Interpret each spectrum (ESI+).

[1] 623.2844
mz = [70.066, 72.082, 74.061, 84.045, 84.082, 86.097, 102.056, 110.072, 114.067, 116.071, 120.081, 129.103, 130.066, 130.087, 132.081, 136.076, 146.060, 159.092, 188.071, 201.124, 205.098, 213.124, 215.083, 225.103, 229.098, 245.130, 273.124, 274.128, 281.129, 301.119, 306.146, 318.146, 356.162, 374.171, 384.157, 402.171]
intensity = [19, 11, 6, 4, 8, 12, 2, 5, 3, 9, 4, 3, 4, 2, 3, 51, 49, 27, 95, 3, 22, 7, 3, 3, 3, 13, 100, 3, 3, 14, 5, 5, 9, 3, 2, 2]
Best ion formula, uncertain: C31H39N6O8+. Retention 11.1 min.
Assigned peaks: 70.066 C4H8N+ | 72.082 C4H10N+ | 74.061 C3H8NO+ | 84.045 C4H6NO+ | 84.082 C5H10N+ | 86.097 C5H12N+ | 110.072 C5H8N3+ | 116.071 C5H10NO2+ | 120.081 C8H10N+ | 130.066 C9H8N+ | 136.076 C8H10NO+ | 146.060 C9H8NO+ | 159.092 C10H11N2+ | 188.071 C11H10NO2+ | 205.098 C11H13N2O2+ | 213.124 C10H17N2O3+ | 245.130 C14H17N2O2+ | 273.124 C15H17N2O3+ | 301.119 C16H17N2O4+ | 306.146 C15H20N3O4+ | 318.146 C16H20N3O4+ | 356.162 C19H22N3O4+

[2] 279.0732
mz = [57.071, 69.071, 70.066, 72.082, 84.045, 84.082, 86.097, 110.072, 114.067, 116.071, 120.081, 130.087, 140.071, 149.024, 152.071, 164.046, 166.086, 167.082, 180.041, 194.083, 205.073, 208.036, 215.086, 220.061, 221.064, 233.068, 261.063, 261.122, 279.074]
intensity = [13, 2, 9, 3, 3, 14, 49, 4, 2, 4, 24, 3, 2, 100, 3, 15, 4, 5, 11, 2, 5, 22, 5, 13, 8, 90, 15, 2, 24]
C11H11N4O5+; most likely C11H10N4O5 as [M+H]+. No structure assigned. Retention 11.1 min.
Assigned peaks: 110.072 C5H8N3+ | 120.081 C8H10N+ | 149.024 C8H5O3+ | 164.046 C7H6N3O2+ | 167.082 C8H11N2O2+ | 180.041 C7H6N3O3+ loss of C4H5NO2 | 205.073 C9H9N4O2+ loss of C2H2O3 | 208.036 C8H6N3O4+ loss of C3H5NO | 233.068 C10H9N4O3+ loss of CH2O2 | 261.063 C11H9N4O4+ loss of H2O | 279.074 C11H11N4O5+ (precursor)

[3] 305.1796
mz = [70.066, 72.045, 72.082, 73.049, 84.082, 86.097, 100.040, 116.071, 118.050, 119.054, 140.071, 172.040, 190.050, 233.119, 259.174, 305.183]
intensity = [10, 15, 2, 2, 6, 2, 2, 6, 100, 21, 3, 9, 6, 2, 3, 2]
Low-mass fragments fit 84.082 C5H10N+, 72.045 C3H6NO+, 70.066 C4H8N+. Retention 11.1 min.

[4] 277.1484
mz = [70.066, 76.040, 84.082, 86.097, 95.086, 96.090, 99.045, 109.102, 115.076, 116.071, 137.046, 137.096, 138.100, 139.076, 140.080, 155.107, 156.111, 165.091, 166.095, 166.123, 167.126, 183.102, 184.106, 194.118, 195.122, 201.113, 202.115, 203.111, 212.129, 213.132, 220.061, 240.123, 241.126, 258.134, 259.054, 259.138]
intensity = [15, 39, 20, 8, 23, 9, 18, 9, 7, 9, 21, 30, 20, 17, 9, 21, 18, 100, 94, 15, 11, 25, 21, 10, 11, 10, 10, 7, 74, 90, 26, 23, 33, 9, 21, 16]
C12H22NO6+; most likely C12H21NO6 as [M+H]+. No structure assigned. Likely class: Carboxylic acids and derivatives. What was isolated is the M+1 isotope of that ion. Retention 11.1 min.

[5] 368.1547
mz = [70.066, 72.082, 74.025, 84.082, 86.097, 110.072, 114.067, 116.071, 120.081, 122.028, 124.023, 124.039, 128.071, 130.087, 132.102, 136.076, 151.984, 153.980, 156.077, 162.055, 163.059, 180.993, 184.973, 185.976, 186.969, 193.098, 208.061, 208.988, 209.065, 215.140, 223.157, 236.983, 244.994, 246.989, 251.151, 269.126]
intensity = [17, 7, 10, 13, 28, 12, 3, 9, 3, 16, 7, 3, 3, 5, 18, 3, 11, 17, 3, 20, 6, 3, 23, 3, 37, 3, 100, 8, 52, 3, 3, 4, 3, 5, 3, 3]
Low-mass fragments fit 132.102 C6H14NO2+, 130.087 C6H12NO2+, 116.071 C5H10NO2+, 110.072 C5H8N3+, 86.097 C5H12N+, 84.082 C5H10N+, 74.025 C2H4NO2+, 72.082 C4H10N+, 70.066 C4H8N+. Retention 11.1 min.

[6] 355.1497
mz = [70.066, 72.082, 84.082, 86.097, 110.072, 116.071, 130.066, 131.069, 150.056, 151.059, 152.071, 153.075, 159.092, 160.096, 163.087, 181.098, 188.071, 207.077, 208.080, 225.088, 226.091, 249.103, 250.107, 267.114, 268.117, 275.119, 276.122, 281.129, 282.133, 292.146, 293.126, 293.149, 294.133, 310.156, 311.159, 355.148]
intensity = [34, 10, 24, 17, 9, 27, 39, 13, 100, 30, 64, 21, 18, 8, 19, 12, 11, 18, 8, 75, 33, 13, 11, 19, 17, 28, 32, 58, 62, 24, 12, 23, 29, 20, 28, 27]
Neutral losses: C8H13NO5 to 152.071. Low-mass fragments fit 159.092 C10H11N2+, 130.066 C9H8N+, 116.071 C5H10NO2+, 110.072 C5H8N3+, 86.097 C5H12N+, 84.082 C5H10N+, 72.082 C4H10N+, 70.066 C4H8N+. Retention 11.1 min.

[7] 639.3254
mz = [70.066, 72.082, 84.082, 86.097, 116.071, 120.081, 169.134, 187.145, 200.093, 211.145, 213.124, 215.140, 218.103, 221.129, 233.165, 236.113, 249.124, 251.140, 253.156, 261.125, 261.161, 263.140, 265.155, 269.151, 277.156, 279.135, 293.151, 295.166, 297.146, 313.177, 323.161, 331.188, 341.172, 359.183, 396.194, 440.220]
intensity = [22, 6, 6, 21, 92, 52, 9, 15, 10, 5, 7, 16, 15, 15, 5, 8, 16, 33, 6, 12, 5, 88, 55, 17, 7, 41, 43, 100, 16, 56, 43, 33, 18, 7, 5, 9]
Best ion formula, uncertain: C30H47N4O11+. Retention 11.1 min.
Candidates for C30H46N4O11 [M+H]+, with the chance of each: CC(C)CC(NC(=O)C(NCC(=O)C(O)C(O)C(O)CO)C(C)O)C(=O)NC(Cc1ccccc1)C(=O)N1CCCC1C(=O)O (in silico): 14% | not listed: 86%
Assigned peaks: 70.066 C4H8N+ | 72.082 C4H10N+ | 84.082 C5H10N+ | 86.097 C5H12N+ | 116.071 C5H10NO2+ | 120.081 C8H10N+ | 169.134 C9H17N2O+ | 187.145 C9H19N2O2+ | 200.093 C9H14NO4+ | 211.145 C11H19N2O2+ | 213.124 C10H17N2O3+ | 215.140 C10H19N2O3+ | 218.103 C9H16NO5+ | 221.129 C12H17N2O2+ | 233.165 C14H21N2O+ | 236.113 C9H18NO6+ | 249.124 C13H17N2O3+ | 251.140 C13H19N2O3+ | 253.156 C13H21N2O3+ | 261.125 C14H17N2O3+ | 261.161 C15H21N2O2+ | 263.140 C14H19N2O3+ | 265.155 C14H21N2O3+ | 269.151 C13H21N2O4+ | 277.156 C15H21N2O3+ | 279.135 C14H19N2O4+ | 293.151 C15H21N2O4+ | 295.166 C15H23N2O4+ | 297.146 C14H21N2O5+ | 313.177 C15H25N2O5+ | 323.161 C16H23N2O5+ | 331.188 C15H27N2O6+ | 341.172 C16H25N2O6+ | 359.183 C16H27N2O7+

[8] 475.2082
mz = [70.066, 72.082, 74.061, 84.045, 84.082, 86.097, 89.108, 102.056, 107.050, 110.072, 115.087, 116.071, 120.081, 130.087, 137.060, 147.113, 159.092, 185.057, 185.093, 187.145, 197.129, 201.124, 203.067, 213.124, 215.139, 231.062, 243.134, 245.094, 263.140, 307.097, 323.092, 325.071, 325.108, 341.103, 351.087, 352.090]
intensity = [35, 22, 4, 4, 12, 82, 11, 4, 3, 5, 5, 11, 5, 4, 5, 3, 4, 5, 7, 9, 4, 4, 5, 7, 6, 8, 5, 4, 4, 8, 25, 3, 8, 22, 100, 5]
Low-mass fragments fit 116.071 C5H10NO2+, 115.087 C5H11N2O+, 89.108 C4H13N2+, 86.097 C5H12N+, 84.082 C5H10N+, 72.082 C4H10N+, 70.066 C4H8N+. Retention 11.1 min.

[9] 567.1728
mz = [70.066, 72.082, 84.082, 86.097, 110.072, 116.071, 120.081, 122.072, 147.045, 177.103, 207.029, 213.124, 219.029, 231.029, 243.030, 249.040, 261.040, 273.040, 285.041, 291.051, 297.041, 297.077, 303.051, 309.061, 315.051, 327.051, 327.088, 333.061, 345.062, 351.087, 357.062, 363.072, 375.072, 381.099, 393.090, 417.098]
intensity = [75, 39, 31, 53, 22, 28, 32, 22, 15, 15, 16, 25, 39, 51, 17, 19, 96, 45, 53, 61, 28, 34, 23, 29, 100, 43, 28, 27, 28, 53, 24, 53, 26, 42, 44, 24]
Low-mass fragments fit 122.072 C6H8N3+, 120.081 C8H10N+, 116.071 C5H10NO2+, 110.072 C5H8N3+, 86.097 C5H12N+, 84.082 C5H10N+, 72.082 C4H10N+, 70.066 C4H8N+. Retention 11.1 min.

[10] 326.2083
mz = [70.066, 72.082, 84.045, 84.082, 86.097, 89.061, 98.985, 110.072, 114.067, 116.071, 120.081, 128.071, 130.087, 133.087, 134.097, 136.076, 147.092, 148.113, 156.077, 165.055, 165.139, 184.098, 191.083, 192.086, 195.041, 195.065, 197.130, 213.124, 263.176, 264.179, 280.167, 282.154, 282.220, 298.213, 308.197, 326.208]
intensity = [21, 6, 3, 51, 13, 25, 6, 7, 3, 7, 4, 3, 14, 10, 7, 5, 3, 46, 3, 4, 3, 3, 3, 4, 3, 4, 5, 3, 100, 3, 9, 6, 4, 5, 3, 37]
Best ion formula, uncertain: C16H28N3O4+. The call may need more than this one scan. Retention 11.1 min.
Assigned peaks: 70.066 C4H8N+ | 72.082 C4H10N+ | 84.082 C5H10N+ | 86.097 C5H12N+ | 110.072 C5H8N3+ | 116.071 C5H10NO2+ | 120.081 C8H10N+ | 130.087 C6H12NO2+ | 134.097 C9H12N+ | 136.076 C8H10NO+ | 148.113 C10H14N+ | 165.055 C9H9O3+ | 197.130 C10H17N2O2+ | 263.176 C15H23N2O2+ loss of CH5NO2 | 280.167 C14H22N3O3+ loss of C2H6O | 282.220 C15H28N3O2+ loss of CO2 | 298.213 C15H28N3O3+ loss of CO | 326.208 C16H28N3O4+ (precursor)

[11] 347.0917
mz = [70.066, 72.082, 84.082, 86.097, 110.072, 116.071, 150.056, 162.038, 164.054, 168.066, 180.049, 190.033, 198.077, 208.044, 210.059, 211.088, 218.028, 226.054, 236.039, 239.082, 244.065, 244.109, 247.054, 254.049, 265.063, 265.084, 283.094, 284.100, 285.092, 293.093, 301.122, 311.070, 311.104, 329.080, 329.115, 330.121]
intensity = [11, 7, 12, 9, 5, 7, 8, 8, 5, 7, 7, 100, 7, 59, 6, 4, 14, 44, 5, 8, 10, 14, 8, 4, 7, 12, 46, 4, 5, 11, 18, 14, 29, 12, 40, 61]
C13H19N2O7S+; most likely C13H18N2O7S as [M+H]+. No structure assigned. Retention 11.2 min.
Assigned peaks: 70.066 C4H8N+ | 72.082 C4H10N+ | 84.082 C5H10N+ | 86.097 C5H12N+ | 116.071 C5H10NO2+ | 150.056 C8H8NO2+ | 162.038 C9H8NS+ | 164.054 C9H10NS+ | 168.066 C8H10NO3+ | 180.049 C9H10NOS+ | 190.033 C10H8NOS+ | 198.077 C9H12NO4+ | 208.044 C10H10NO2S+ | 210.059 C10H12NO2S+ | 218.028 C11H8NO2S+ | 226.054 C10H12NO3S+ | 236.039 C11H10NO3S+ | 244.065 C10H14NO4S+ | 247.054 C12H11N2O2S+ | 254.049 C11H12NO4S+ loss of C2H7NO3 | 265.084 C12H13N2O5+ loss of CH6O2S | 283.094 C12H15N2O6+ loss of CH4OS | 285.092 C12H17N2O4S+ loss of CH2O3 | 311.070 C13H15N2O5S+ loss of 2 H2O

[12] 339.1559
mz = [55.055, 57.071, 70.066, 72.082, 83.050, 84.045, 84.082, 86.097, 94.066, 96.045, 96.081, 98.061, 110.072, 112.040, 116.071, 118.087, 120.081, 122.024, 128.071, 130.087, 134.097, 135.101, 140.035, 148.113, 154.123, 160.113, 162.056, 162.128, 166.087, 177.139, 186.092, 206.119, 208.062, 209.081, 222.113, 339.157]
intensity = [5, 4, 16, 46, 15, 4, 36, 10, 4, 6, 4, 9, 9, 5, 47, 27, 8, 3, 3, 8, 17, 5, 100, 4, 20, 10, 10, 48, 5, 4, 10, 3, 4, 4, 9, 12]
C16H23N2O6+; most likely C16H22N2O6 as [M+H]+. No structure assigned. Likely class: Carboxylic acids and derivatives. Retention 11.2 min.
Assigned peaks: 55.055 C4H7+ | 57.071 C4H9+ | 70.066 C4H8N+ | 72.082 C4H10N+ | 83.050 C5H7O+ | 84.082 C5H10N+ | 86.097 C5H12N+ | 96.045 C5H6NO+ | 98.061 C5H8NO+ | 112.040 C5H6NO2+ | 116.071 C5H10NO2+ | 118.087 C5H12NO2+ | 120.081 C8H10N+ | 130.087 C6H12NO2+ | 134.097 C9H12N+ | 140.035 C6H6NO3+ | 154.123 C9H16NO+ | 160.113 C11H14N+ | 162.056 C9H8NO2+ | 162.128 C11H16N+ | 166.087 C9H12NO2+ | 186.092 C12H12NO+ | 222.113 C12H16NO3+ | 339.157 C16H23N2O6+ (precursor)

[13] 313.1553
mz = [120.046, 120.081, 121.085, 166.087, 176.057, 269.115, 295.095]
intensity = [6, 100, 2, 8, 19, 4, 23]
Tentatively Phe-Phe, NC(Cc1ccccc1)C(=O)NC(Cc1ccccc1)C(=O)O or a related isomer (C18H20N2O3, [M+H]+). Likely class: Carboxylic acids and derivatives. Retention 11.2 min.
Candidates for C18H20N2O3 [M+H]+, with the chance of each: Phe-Phe, NC(Cc1ccccc1)C(=O)NC(Cc1ccccc1)C(=O)O: 27% | not listed: 73%
Assigned peaks: 120.046 C7H6NO+ | 120.081 C8H10N+ | 166.087 C9H12NO2+

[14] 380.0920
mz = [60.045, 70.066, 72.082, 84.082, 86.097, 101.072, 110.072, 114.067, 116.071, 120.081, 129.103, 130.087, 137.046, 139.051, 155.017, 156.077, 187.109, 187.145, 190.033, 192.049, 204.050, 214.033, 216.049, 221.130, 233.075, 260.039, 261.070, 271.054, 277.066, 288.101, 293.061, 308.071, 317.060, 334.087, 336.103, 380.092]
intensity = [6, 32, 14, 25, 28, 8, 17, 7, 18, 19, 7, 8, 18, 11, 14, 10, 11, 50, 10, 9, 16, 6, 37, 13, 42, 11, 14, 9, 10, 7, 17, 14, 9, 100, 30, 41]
Neutral losses: CO2 to 336.103, CH2O2 to 334.087. Low-mass fragments fit 156.077 C6H10N3O2+, 139.051 C6H7N2O2+, 137.046 C5H5N4O+, 130.087 C6H12NO2+, 129.103 C6H13N2O+, 120.081 C8H10N+, 116.071 C5H10NO2+, 114.067 C4H8N3O+, 110.072 C5H8N3+, 101.072 C4H9N2O+, 86.097 C5H12N+, 84.082 C5H10N+, 72.082 C4H10N+, 70.066 C4H8N+. Retention 11.2 min.

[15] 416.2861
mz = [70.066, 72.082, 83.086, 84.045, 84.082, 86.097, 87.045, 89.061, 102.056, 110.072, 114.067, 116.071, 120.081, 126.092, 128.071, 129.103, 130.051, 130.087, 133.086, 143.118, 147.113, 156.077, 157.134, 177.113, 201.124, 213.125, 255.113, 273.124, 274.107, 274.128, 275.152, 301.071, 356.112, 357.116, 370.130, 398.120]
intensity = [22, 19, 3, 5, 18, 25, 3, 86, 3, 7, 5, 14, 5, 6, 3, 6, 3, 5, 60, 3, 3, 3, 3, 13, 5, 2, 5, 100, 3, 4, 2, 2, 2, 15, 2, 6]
Low-mass fragments fit 133.086 C6H13O3+, 130.087 C6H12NO2+, 129.103 C6H13N2O+, 126.092 C7H12NO+, 116.071 C5H10NO2+, 114.067 C4H8N3O+, 110.072 C5H8N3+, 89.061 C4H9O2+, 86.097 C5H12N+, 84.082 C5H10N+, 72.082 C4H10N+, 70.066 C4H8N+. Retention 11.2 min.

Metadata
Source given for the study: C57BL/6
Mass spectrometer: Q-Exactive
Study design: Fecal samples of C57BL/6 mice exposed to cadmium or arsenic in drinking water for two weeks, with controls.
Sample metadata: method: nanoLC Q-Exactive positive DDA
Study: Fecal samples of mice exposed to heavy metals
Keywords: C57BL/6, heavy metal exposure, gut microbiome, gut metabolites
